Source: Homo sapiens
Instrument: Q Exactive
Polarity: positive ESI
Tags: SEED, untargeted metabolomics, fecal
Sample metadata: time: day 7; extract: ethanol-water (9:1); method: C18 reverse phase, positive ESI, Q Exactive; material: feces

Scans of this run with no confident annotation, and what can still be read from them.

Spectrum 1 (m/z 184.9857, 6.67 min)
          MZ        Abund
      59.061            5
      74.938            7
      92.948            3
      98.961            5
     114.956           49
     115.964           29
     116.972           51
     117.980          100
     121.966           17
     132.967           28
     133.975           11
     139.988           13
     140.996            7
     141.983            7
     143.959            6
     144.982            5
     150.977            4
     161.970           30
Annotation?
Reads as inorganic or metal-containing ion.

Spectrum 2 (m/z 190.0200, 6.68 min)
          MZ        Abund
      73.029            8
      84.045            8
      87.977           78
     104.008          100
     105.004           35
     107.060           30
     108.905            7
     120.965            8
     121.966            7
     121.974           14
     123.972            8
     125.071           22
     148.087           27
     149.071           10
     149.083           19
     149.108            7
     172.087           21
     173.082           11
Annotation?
Unknown.

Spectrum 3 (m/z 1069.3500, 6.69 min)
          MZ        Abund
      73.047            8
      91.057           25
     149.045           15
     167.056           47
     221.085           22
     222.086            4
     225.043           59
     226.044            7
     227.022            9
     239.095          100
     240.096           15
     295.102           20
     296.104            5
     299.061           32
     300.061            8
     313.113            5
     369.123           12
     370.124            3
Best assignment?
Reads as siloxane background ion.

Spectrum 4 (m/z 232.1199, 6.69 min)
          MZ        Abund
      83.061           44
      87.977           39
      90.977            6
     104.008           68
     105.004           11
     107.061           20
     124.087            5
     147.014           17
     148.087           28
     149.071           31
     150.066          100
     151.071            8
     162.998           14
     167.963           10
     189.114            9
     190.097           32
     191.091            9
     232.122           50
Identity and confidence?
Best ion formula, uncertain: C11H14N5O+. This spectrum alone may not be enough to confirm it.
Assigned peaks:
- 83.061: C4H7N2+
- 107.061: C6H7N2+
- 124.087: C6H10N3+
- 148.087: C8H10N3+
- 149.071: C8H9N2O+
- 150.066: C7H8N3O+
- 189.114: C10H13N4+
- 190.097: C10H12N3O+
- 232.122: C11H14N5O+ precursor

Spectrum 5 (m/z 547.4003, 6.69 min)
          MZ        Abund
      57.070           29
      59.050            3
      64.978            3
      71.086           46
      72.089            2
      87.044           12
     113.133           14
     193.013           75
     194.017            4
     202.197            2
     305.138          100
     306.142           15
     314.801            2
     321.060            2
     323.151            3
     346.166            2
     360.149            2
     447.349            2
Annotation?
Likely formula C33H54O6 ([M+H]+, ion C33H55O6+).
Possible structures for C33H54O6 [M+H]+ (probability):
- Tris(2-ethylhexyl)trimellitate, CCCCC(CC)COC(=O)c1ccc(C(=O)OCC(CC)CCCC)c(C(=O)OCC(CC)CCCC)c1: 0.30
- tris(6-methylheptyl) benzene-1,2,4-tricarboxylate, CC(C)CCCCCOC(=O)c1ccc(C(=O)OCCCCCC(C)C)c(C(=O)OCCCCCC(C)C)c1: 0.12
- trioctyl benzene-1,2,4-tricarboxylate, CCCCCCCCOC(=O)c1ccc(C(=O)OCCCCCCCC)c(C(=O)OCCCCCCCC)c1: 0.11
- tris(2-ethylhexyl) benzene-1,2,3-tricarboxylate, CCCCC(CC)COC(=O)c1cccc(C(=O)OCC(CC)CCCC)c1C(=O)OCC(CC)CCCC: 0.04
- tris(6-methylheptyl) benzene-1,2,3-tricarboxylate, CC(C)CCCCCOC(=O)c1cccc(C(=O)OCCCCCC(C)C)c1C(=O)OCCCCCC(C)C: 0.04
- something else: 0.39
Assigned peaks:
- 57.070: C4H9+
- 71.086: C5H11+
- 87.044: C4H7O2+
- 113.133: C8H17+
- 193.013: C9H5O5+
- 305.138: C17H21O5+

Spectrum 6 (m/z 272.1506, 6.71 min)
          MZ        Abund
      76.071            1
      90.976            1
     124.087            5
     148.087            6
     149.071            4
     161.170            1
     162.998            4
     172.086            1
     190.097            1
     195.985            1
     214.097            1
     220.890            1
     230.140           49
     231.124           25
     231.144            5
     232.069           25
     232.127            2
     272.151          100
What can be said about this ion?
Best ion formula, uncertain: C14H18N5O+. Another ion of the same compound would help confirm this.
Assigned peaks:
- 124.087: C6H10N3+
- 148.087: C8H10N3+
- 149.071: C8H9N2O+
- 230.140: C12H16N5+
- 231.124: C12H15N4O+
- 272.151: C14H18N5O+ precursor

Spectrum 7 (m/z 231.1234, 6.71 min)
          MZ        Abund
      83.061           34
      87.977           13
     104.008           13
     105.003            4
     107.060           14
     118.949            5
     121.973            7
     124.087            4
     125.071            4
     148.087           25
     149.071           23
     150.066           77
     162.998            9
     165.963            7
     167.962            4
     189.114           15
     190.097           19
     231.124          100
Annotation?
Likely formula C12H14N4O ([M+H]+, ion C12H15N4O+). A better scan would help confirm this.
Assigned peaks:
- 83.061: C4H7N2+
- 107.060: C6H7N2+
- 124.087: C6H10N3+
- 125.071: C6H9N2O+
- 148.087: C8H10N3+
- 149.071: C8H9N2O+
- 150.066: C7H8N3O+
- 189.114: C10H13N4+
- 190.097: C10H12N3O+
- 231.124: C12H15N4O+ precursor

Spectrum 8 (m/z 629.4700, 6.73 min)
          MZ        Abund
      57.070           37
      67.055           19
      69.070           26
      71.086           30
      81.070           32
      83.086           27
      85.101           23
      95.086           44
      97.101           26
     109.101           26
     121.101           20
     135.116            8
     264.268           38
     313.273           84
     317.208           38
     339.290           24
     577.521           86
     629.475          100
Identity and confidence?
Fragments with one fitting formula: 135.116 C10H15+, 121.101 C9H13+, 109.101 C8H13+, 97.101 C7H13+, 95.086 C7H11+, 85.101 C6H13+, 83.086 C6H11+, 81.070 C6H9+, 71.086 C5H11+, 69.070 C5H9+, 67.055 C5H7+, 57.070 C4H9+.

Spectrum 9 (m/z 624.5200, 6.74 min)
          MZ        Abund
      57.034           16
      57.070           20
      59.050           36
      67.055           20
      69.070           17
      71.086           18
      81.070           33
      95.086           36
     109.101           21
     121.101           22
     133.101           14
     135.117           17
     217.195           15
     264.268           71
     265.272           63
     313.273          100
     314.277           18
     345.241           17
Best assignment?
Best ion formula, uncertain: C37H70NO6+.
Assigned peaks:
- 57.034: C3H5O+
- 57.070: C4H9+
- 59.050: C3H7O+
- 67.055: C5H7+
- 69.070: C5H9+
- 71.086: C5H11+
- 81.070: C6H9+
- 95.086: C7H11+
- 109.101: C8H13+
- 121.101: C9H13+
- 133.101: C10H13+
- 135.117: C10H15+
- 217.195: C16H25+
- 264.268: C18H34N+
- 313.273: C19H37O3+

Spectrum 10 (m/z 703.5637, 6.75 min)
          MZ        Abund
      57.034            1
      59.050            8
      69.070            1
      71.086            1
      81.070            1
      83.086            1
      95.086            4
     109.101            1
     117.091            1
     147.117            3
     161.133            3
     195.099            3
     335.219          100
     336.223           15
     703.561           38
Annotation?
Likely formula C45H76O4 ([M+Na]+, ion C45H76NaO4+).
Assigned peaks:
- 59.050: C3H7O+
- 335.219: C18H32NaO4+
- 703.561: C45H76NaO4+ precursor

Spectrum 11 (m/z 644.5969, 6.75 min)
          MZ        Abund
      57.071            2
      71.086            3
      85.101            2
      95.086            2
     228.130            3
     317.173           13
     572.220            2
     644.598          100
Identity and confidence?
The ion is C40H79NNaO3+. Another ion of the same compound would help confirm this.

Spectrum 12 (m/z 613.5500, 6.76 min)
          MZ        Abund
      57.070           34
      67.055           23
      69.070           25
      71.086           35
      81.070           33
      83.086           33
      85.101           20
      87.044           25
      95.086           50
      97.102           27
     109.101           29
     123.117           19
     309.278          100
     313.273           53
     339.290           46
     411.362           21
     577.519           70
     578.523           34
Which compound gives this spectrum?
Fragments with one fitting formula: 123.117 C9H15+, 109.101 C8H13+, 97.102 C7H13+, 95.086 C7H11+, 87.044 C4H7O2+, 85.101 C6H13+, 83.086 C6H11+, 81.070 C6H9+, 71.086 C5H11+, 69.070 C5H9+, 67.055 C5H7+, 57.070 C4H9+.

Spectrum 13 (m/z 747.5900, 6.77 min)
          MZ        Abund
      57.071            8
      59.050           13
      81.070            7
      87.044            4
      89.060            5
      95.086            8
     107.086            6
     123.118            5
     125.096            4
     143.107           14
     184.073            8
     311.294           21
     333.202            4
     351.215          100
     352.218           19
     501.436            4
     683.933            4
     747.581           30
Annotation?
Fragments with one fitting formula: 107.086 C8H11+, 95.086 C7H11+, 89.060 C4H9O2+, 81.070 C6H9+, 59.050 C3H7O+, 57.071 C4H9+.

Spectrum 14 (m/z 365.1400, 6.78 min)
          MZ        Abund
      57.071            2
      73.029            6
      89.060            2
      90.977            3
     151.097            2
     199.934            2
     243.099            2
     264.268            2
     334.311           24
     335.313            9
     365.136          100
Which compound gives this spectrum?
Fragments with one fitting formula: 89.060 C4H9O2+, 73.029 C3H5O2+, 57.071 C4H9+.

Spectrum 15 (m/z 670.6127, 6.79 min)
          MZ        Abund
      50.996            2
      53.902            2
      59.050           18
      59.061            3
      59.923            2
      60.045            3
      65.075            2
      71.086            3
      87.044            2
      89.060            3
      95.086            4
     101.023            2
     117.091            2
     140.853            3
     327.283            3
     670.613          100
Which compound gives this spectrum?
Likely the lipid Cer 42:2;O2 (C42H81NO3, [M+Na]+). Another ion of the same compound would help confirm this.
Assigned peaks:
- 59.050: C3H7O+
- 60.045: C2H6NO+
- 71.086: C5H11+
- 87.044: C4H7O2+
- 95.086: C7H11+
- 101.023: C4H5O3+
- 117.091: C6H13O2+
- 670.613: C42H81NNaO3+ precursor

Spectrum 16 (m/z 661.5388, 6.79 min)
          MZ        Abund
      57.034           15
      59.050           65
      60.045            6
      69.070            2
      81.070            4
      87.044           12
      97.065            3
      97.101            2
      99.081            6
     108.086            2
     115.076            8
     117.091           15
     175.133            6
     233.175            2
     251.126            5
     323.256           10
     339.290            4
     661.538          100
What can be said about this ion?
Best ion formula, uncertain: C39H74NaO6+.
Assigned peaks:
- 57.034: C3H5O+
- 59.050: C3H7O+
- 81.070: C6H9+
- 87.044: C4H7O2+
- 97.065: C6H9O+
- 99.081: C6H11O+
- 115.076: C6H11O2+
- 117.091: C6H13O2+
- 175.133: C9H19O3+
- 251.126: C12H20NaO4+
- 323.256: C18H36NaO3+
- 661.538: C39H74NaO6+ precursor

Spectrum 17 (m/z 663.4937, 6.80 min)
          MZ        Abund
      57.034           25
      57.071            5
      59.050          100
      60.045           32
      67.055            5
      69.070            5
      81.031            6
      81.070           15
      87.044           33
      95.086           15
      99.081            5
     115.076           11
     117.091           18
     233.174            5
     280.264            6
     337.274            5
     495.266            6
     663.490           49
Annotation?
Best ion formula, uncertain: C36H68N2NaO7+.
Possible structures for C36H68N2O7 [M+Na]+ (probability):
- CC(C)CCCCCCCCCCCC(=O)OC(CCCCCCCCCCC(C)C)CC(=O)NCC(=O)NC(CO)C(=O)O: 0.14
- Topostin D (D640), CCCCCCCCCCCCCC(CC(=O)NCC(=O)NC(CO)C(=O)O)OC(=O)CCCCCCCCCCCC(C)C: 0.04
- something else: 0.82
Assigned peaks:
- 57.034: C3H5O+
- 57.071: C4H9+
- 59.050: C3H7O+
- 60.045: C2H6NO+
- 67.055: C5H7+
- 69.070: C5H9+
- 81.031: C3H6NaO+
- 81.070: C6H9+
- 87.044: C4H7O2+
- 95.086: C7H11+
- 99.081: C6H11O+
- 115.076: C6H11O2+
- 117.091: C6H13O2+
- 233.174: C12H25O4+
- 280.264: C18H34NO+
- 337.274: C21H37O3+
- 663.490: C36H68N2NaO7+ precursor

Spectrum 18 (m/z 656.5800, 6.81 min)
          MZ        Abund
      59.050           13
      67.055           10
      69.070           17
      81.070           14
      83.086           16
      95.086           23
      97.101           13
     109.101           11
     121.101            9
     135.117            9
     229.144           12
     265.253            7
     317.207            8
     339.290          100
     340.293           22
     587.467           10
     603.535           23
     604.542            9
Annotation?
Best ion formula, uncertain: C39H78NO6+.
Assigned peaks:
- 59.050: C3H7O+
- 67.055: C5H7+
- 69.070: C5H9+
- 81.070: C6H9+
- 83.086: C6H11+
- 95.086: C7H11+
- 97.101: C7H13+
- 109.101: C8H13+
- 121.101: C9H13+
- 135.117: C10H15+
- 229.144: C12H21O4+
- 265.253: C18H33O+
- 339.290: C21H39O3+
- 603.535: C39H71O4+

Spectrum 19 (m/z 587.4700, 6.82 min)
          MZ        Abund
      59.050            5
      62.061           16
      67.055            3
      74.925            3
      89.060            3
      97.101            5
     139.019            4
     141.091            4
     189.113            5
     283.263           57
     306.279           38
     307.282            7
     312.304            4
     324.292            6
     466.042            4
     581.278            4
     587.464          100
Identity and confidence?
Fragments with one fitting formula: 97.101 C7H13+, 89.060 C4H9O2+, 67.055 C5H7+, 62.061 C2H8NO+, 59.050 C3H7O+.

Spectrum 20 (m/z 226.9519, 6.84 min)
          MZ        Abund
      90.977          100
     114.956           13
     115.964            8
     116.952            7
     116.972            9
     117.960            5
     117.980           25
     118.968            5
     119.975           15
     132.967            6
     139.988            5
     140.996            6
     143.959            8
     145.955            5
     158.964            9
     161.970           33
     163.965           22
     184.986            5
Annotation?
Reads as inorganic or metal-containing ion.

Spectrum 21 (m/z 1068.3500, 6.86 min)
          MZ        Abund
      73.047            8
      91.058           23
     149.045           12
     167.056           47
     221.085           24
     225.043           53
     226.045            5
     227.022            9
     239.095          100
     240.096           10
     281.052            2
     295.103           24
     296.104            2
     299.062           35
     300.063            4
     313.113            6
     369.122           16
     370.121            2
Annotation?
Reads as siloxane background ion.

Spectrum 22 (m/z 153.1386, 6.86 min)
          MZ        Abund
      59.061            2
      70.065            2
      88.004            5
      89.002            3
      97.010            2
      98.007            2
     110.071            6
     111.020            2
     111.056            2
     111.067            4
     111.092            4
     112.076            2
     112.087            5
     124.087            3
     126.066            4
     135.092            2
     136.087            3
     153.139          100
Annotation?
Best ion formula, uncertain: C9H17N2+. A better scan would help confirm this.

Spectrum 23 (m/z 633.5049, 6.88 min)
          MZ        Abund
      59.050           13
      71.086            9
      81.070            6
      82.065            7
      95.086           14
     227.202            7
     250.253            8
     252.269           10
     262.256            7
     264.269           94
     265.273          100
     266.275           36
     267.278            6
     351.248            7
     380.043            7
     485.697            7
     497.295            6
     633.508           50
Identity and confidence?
Best ion formula, uncertain: C34H69N2O8+.

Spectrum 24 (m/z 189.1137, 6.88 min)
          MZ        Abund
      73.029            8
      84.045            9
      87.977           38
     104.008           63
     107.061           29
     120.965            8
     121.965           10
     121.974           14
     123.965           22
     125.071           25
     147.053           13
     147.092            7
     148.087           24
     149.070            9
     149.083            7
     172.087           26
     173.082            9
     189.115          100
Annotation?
Best ion formula, uncertain: C10H13N4+.

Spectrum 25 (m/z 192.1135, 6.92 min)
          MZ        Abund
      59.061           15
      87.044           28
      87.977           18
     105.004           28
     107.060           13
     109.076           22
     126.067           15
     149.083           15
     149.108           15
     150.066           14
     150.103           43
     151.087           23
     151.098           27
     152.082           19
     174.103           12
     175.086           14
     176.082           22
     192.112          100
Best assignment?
Best ion formula, uncertain: C10H14N3O+.
Assigned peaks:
- 59.061: C2H7N2+
- 107.060: C6H7N2+
- 109.076: C6H9N2+
- 126.067: C5H8N3O+
- 149.108: C9H13N2+
- 150.066: C7H8N3O+
- 150.103: C8H12N3+
- 151.087: C8H11N2O+
- 152.082: C7H10N3O+
- 174.103: C10H12N3+
- 175.086: C10H11N2O+
- 176.082: C9H10N3O+
- 192.112: C10H14N3O+ precursor
